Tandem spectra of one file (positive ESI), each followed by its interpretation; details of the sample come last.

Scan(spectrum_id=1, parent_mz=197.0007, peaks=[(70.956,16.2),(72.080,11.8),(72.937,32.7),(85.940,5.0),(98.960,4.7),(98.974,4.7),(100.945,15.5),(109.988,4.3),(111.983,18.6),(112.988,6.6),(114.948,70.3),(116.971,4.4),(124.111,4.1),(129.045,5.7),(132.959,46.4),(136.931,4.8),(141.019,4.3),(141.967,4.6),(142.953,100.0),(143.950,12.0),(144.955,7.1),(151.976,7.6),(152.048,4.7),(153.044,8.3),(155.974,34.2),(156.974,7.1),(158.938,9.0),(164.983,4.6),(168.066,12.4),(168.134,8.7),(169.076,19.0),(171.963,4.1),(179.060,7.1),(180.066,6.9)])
Likely inorganic or metal-containing ion. Retention time: 141 s.

Scan(spectrum_id=2, parent_mz=314.1023, peaks=[(98.976,6.0),(112.090,12.6),(142.954,4.1),(162.078,4.8),(170.061,4.2,"C11H8NO+ (loss of C6H8O4)"),(172.956,7.1),(179.119,3.6),(180.980,3.3),(182.017,3.5),(182.062,6.2),(191.130,3.4),(198.092,5.2,"C13H12NO+ (loss of C4H4O4)"),(199.099,3.3),(200.069,4.2,"C12H10NO2+ (loss of C5H6O3)"),(209.071,3.3),(210.055,37.7,"C13H8NO2+ (loss of C4H8O3)"),(210.093,13.4,"C14H12NO+ (loss of C3H4O4)"),(211.059,11.8),(219.081,4.6,"C16H11O+ (loss of CH5NO4)"),(236.071,18.7,"C15H10NO2+ (loss of C2H6O3)"),(238.086,100.0,"C15H12NO2+ (loss of C2H4O3)"),(239.089,14.3),(241.112,4.5),(241.772,4.2),(268.056,12.3),(268.097,11.5,"C16H14NO3+ (loss of CH2O2)"),(269.049,3.6),(270.069,3.6),(271.113,4.8),(271.943,3.7),(281.011,3.6),(282.077,30.8,"C16H12NO4+ (loss of CH4O)"),(283.091,4.7),(296.093,99.9,"C17H14NO4+ (loss of H2O)"),(297.097,29.5),(298.097,4.1)])
Ion C17H16NO5+, likely [M+H]+ of C17H15NO5; structure open. A better scan would help confirm this. Retention time: 144 s.

Scan(spectrum_id=3, parent_mz=346.1300, peaks=[(72.079,7.9),(104.994,9.2),(170.073,6.1),(174.056,5.3),(182.949,6.2),(184.075,5.3,"C12H10NO+ (loss of C6H10O5)"),(185.080,5.3,"C9H13O4+ (loss of C9H7NO2)"),(187.144,5.7),(198.092,6.2,"C13H12NO+ (loss of C5H8O5)"),(201.122,9.9),(210.056,11.1,"C13H8NO2+ (loss of C5H12O4)"),(210.098,5.2),(220.079,5.3,"C8H14NO6+ (loss of C10H6)"),(220.100,5.2),(225.066,5.2),(238.086,100.0,"C15H12NO2+ (loss of C3H8O4)"),(239.089,19.8),(252.933,5.3),(254.126,6.1),(256.099,22.4),(257.102,12.1,"C12H17O6+ (loss of C6H3N)"),(264.874,7.2),(267.025,6.0),(267.087,5.2,"C13H15O6+ (loss of C5H5N)"),(270.113,40.8,"C16H16NO3+ (loss of C2H4O3)"),(271.116,12.3),(282.070,7.3),(284.132,9.5),(287.020,5.2),(296.091,11.8,"C17H14NO4+ (loss of CH6O2)"),(297.093,7.3),(302.134,8.4),(314.104,11.4,"C17H16NO5+ (loss of CH4O)"),(328.102,6.5)])
Ion formula probably C18H20NO6+. A better scan would help confirm this. Retention time: 150 s.

Scan(spectrum_id=4, parent_mz=344.1483, peaks=[(119.047,5.9),(121.050,5.0,"C4H9O4+"),(171.065,4.8,"C8H11O4+ (loss of C11H11NO)"),(198.092,100.0,"C13H12NO+ (loss of C6H10O4)"),(199.097,16.2),(210.091,9.5,"C14H12NO+ (loss of C5H10O4)"),(211.103,6.0),(212.090,5.8,"C10H14NO4+ (loss of C9H8O)"),(214.086,4.8,"C13H12NO2+ (loss of C6H10O3)"),(230.152,5.1,"C15H20NO+ (loss of C4H2O4)"),(238.079,9.8),(239.089,7.4),(240.101,33.6,"C15H14NO2+ (loss of C4H8O3)"),(241.105,8.8),(242.112,5.4),(256.098,28.2,"C15H14NO3+ (loss of C4H8O2)"),(257.101,5.2),(264.065,6.7,"C16H10NO3+ (loss of C3H12O2)"),(266.081,51.4,"C16H12NO3+ (loss of C3H10O2)"),(267.087,11.1),(268.100,9.5),(270.113,5.0,"C16H16NO3+ (loss of C3H6O2)"),(272.131,6.8),(274.108,7.3,"C15H16NO4+ (loss of C4H6O)"),(282.076,5.9,"C16H12NO4+ (loss of C3H10O)"),(296.090,7.6,"C17H14NO4+ (loss of C2H8O)"),(297.054,7.4),(297.091,6.0),(298.109,52.6,"C17H16NO4+ (loss of C2H6O)"),(299.109,10.4),(300.117,7.4),(300.144,6.2),(312.122,44.6,"C18H18NO4+ (loss of CH4O)"),(313.130,13.9),(314.072,5.7),(344.148,29.4,"precursor")])
Ion C19H22NO5+, likely [M+H]+ of C19H21NO5; structure open. Retention time: 191 s.

Scan(spectrum_id=5, parent_mz=316.0811, peaks=[(73.029,5.0,"C3H5O2+"),(92.048,6.1,"C6H6N+"),(93.069,4.5,"C7H9+"),(98.973,9.8),(123.082,5.0),(130.068,5.1),(133.066,6.0),(136.063,9.0),(153.092,6.1),(153.978,5.4),(158.011,7.2),(175.999,4.8),(176.079,6.9),(179.988,5.7),(192.993,5.0),(199.066,4.5),(200.071,5.1,"C12H10NO2+ (loss of C4H4O4)"),(205.092,4.9),(210.082,8.4),(215.941,4.7),(216.951,8.2),(224.997,5.0),(225.063,4.7),(234.000,5.4),(234.942,4.7),(238.121,5.0),(256.095,6.7),(256.961,8.8),(270.077,5.6,"C15H12NO4+ (loss of CH2O2)"),(272.099,5.0),(282.078,7.0),(289.126,5.6),(296.061,9.1),(298.070,100.0,"C16H12NO5+ (loss of H2O)"),(299.075,20.2),(300.085,32.0)])
Ion formula probably C16H14NO6+. Retention time: 196 s.

Scan(spectrum_id=6, parent_mz=326.1034, peaks=[(71.085,4.0),(106.965,4.1),(108.042,3.7),(122.065,3.9),(137.058,4.2,"C8H9O2+ (loss of C10H7NO3)"),(139.033,3.6),(145.055,4.2),(151.982,3.9),(187.090,3.6),(196.077,11.6),(198.054,4.5,"C12H8NO2+ (loss of C6H8O3)"),(200.064,4.8),(201.078,3.8),(206.823,3.7),(207.850,4.0),(208.072,4.0),(210.086,3.6),(212.111,3.6),(225.078,8.3),(226.048,5.1,"C13H8NO3+ (loss of C5H8O2)"),(226.085,26.1,"C14H12NO2+ (loss of C4H4O3)"),(227.053,3.7),(252.068,15.5),(253.070,6.8),(253.995,4.3),(254.081,100.0,"C15H12NO3+ (loss of C3H4O2)"),(255.084,17.8),(256.062,5.1,"C14H10NO4+ (loss of C4H6O)"),(268.055,3.8),(280.061,97.0,"C16H10NO4+ (loss of C2H6O)"),(281.065,14.3),(282.079,6.4),(297.098,3.6),(298.070,35.9,"C16H12NO5+ (loss of C2H4)"),(299.072,10.0),(326.103,68.6,"precursor")])
Ion formula probably C18H16NO5+. Retention time: 222 s.

Scan(spectrum_id=7, parent_mz=302.1009, peaks=[(97.064,3.8),(105.034,4.7,"C7H5O+ (loss of C9H11NO4)"),(138.033,3.2),(156.997,4.5),(160.992,12.0),(179.002,5.5),(180.912,3.9),(186.090,3.3),(191.977,4.9),(197.058,3.2),(200.109,4.4),(212.060,3.6),(228.107,5.7),(229.093,3.2),(242.872,4.3),(244.979,3.5),(257.162,3.7),(265.096,3.6),(282.077,3.2),(284.091,100.0,"C16H14NO4+ (loss of H2O)"),(285.096,13.9),(289.811,4.7)])
Ion formula probably C16H16NO5+. Retention time: 237 s.

Scan(spectrum_id=8, parent_mz=326.1019, peaks=[(98.983,4.6),(103.055,4.7,"C8H7+"),(114.069,6.9),(123.082,5.4),(142.989,4.8),(149.060,4.2,"C9H9O2+ (loss of C9H7NO3)"),(154.091,5.4),(170.060,4.6,"C11H8NO+ (loss of C7H8O4)"),(175.017,4.5),(185.127,6.0),(196.076,6.8,"C13H10NO+ (loss of C5H6O4)"),(198.053,7.1),(198.090,7.7,"C13H12NO+ (loss of C5H4O4)"),(211.102,10.7),(211.896,5.9),(226.050,60.0,"C13H8NO3+ (loss of C5H8O2)"),(226.084,14.6,"C14H12NO2+ (loss of C4H4O3)"),(227.058,6.5),(252.065,5.9,"C15H10NO3+ (loss of C3H6O2)"),(253.076,4.4),(254.082,79.3,"C15H12NO3+ (loss of C3H4O2)"),(255.083,14.0),(263.121,4.3),(280.061,100.0,"C16H10NO4+ (loss of C2H6O)"),(281.064,10.2),(282.047,5.4),(282.076,99.3,"C16H12NO4+ (loss of C2H4O)"),(283.078,5.4),(285.087,4.5),(298.070,68.4,"C16H12NO5+ (loss of C2H4)"),(299.077,12.4),(300.087,7.7,"C16H14NO5+ (loss of C2H2)"),(307.149,4.3),(310.105,6.3),(312.127,8.2),(326.103,72.7,"precursor")])
Ion formula probably C18H16NO5+. Retention time: 268 s.

Scan(spectrum_id=9, parent_mz=312.1229, peaks=[(84.047,3.2),(98.975,2.8),(107.009,3.0),(107.087,2.8),(133.101,3.8,"C10H13+ (loss of C8H5NO4)"),(175.000,2.9),(182.096,4.8,"C13H12N+ (loss of C5H6O4)"),(184.080,6.4),(184.114,8.2),(195.065,3.9,"C10H11O4+ (loss of C8H7N)"),(198.053,3.6),(199.062,4.5),(203.117,2.8),(210.090,8.9,"C14H12NO+ (loss of C4H6O3)"),(211.096,5.1),(211.921,2.8),(212.070,52.5,"C13H10NO2+ (loss of C5H8O2)"),(212.108,7.4,"C14H14NO+ (loss of C4H4O3)"),(213.072,7.5),(217.088,2.8),(225.080,3.3),(231.059,3.5),(238.089,4.2),(239.089,4.2),(240.102,60.3,"C15H14NO2+ (loss of C3H4O2)"),(241.106,8.9),(245.095,3.2),(249.052,3.1),(251.935,3.5),(256.057,7.0),(256.962,3.2),(266.082,30.7,"C16H12NO3+ (loss of C2H6O)"),(284.091,80.6,"C16H14NO4+ (loss of C2H4)"),(285.096,23.0),(297.236,3.0),(312.124,100.0,"precursor")])
Ion C18H18NO4+, likely [M+H]+ of C18H17NO4; structure open. Retention time: 272 s.
Chance of each structure for C18H17NO4 [M+H]+: CCOC(=O)c1oc2c(c1C)c(=O)n1c3c(cccc23)CCC1 (in silico), p=0.10; something else, p=0.90

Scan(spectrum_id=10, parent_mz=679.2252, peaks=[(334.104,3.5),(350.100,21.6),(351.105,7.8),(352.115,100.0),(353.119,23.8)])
Tentative formulas, best first: C32H39O16+ 0.12. Retention time: 276 s.

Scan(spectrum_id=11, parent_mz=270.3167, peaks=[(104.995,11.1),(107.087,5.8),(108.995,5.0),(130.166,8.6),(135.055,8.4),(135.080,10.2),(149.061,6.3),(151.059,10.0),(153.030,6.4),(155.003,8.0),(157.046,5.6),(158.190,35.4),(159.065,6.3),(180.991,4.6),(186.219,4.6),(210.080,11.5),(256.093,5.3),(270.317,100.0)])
The ion is C18H40N+. A better scan would help confirm this. Retention time: 354 s.

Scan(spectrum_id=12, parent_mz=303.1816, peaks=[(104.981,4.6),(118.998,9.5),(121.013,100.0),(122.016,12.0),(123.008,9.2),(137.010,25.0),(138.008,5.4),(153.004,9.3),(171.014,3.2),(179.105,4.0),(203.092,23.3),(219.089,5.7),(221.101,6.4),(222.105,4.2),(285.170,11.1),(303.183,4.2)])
Mass differences fit H2O to 285.170. Tentative formulas, best first: C16H23N4O2+ 0.40. Retention time: 429 s.

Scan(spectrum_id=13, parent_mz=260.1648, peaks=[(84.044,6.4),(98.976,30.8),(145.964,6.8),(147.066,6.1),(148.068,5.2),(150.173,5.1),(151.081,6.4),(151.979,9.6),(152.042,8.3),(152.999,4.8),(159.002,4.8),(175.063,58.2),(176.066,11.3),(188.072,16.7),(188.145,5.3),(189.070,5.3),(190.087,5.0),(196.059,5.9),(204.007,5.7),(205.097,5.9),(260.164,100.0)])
Ion C16H22NO2+, likely [M+H]+ of C16H21NO2; structure open. Retention time: 442 s.

Scan(spectrum_id=14, parent_mz=260.1637, peaks=[(91.054,4.2,"C7H7+ (loss of C9H15NO2)"),(120.077,4.0),(128.959,5.1),(132.103,5.4),(141.070,4.6,"C11H9+ (loss of C5H13NO2)"),(144.045,5.4),(159.000,6.6),(164.932,4.4),(175.062,51.9),(188.070,9.8,"C11H10NO2+ (loss of C5H12)"),(189.075,10.7),(202.086,4.1,"C12H12NO2+ (loss of C4H10)"),(203.099,4.4),(234.158,5.1),(260.165,100.0,"precursor")])
Ion C16H22NO2+, likely [M+H]+ of C16H21NO2; structure open. Class: Quinolines and derivatives. Retention time: 477 s.
Chance of each structure for C16H21NO2 [M+H]+: 2-heptyl-3-hydroxy-4(1H)-Quinolone, CCCCCCCc1nc2ccccc2c(O)c1O, p=0.16; 2-heptan-2-yl-3-hydroxy-1H-quinolin-4-one, CCCCCC(C)c1[nH]c2ccccc2c(=O)c1O, p=0.04; something else, p=0.80

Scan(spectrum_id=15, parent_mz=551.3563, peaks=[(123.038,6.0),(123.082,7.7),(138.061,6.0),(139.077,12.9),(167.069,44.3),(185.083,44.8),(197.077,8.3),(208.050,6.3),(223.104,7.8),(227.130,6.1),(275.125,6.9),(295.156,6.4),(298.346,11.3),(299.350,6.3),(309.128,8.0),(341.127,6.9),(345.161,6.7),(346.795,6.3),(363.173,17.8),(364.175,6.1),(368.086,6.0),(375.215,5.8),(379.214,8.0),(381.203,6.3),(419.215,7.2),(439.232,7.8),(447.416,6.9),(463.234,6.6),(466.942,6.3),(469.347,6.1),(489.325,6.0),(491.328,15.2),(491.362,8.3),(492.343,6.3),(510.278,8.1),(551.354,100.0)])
Ion formula probably C31H51O8+. A better scan would help confirm this. Retention time: 571 s.

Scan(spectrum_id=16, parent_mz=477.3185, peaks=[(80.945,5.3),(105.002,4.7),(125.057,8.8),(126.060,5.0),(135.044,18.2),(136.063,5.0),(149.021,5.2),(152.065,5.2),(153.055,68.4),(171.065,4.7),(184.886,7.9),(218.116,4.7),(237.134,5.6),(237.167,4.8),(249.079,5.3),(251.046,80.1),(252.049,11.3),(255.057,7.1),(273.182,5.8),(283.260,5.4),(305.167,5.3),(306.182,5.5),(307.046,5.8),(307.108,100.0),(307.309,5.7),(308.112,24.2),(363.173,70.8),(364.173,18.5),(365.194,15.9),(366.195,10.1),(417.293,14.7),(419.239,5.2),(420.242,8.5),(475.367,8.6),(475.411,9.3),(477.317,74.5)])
Ion formula probably C26H46NaO6+. A better scan would help confirm this. Retention time: 587 s.

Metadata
MS platform: impact
Preparation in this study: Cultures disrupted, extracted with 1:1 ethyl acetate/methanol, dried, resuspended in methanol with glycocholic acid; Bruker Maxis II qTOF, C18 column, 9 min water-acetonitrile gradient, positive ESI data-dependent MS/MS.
Run details: setting: static 24-well plate, 37 C; medium: SCFM1 artificial sputum medium; time: 72 h; run type: medium control
Dataset: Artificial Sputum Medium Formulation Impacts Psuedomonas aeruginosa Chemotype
